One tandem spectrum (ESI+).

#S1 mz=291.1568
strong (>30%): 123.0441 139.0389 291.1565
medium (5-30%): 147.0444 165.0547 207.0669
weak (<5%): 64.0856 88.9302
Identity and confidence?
Tentative composition C15H24NaO4+. Another ion of the same compound would help confirm this. Confidence 0.81. RT 146 s.
Annotated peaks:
  123.0441: C7H7O2+ loss of C8H17NaO2
  139.0389: C7H7O3+ loss of C8H17NaO
  147.0444: C9H7O2+ loss of C6H17NaO2
  165.0547: C9H9O3+ loss of C6H15NaO
  291.1565: C15H24NaO4+ precursor

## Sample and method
Source given for the study: environmental samples
MS platform: Q Exactive
Method: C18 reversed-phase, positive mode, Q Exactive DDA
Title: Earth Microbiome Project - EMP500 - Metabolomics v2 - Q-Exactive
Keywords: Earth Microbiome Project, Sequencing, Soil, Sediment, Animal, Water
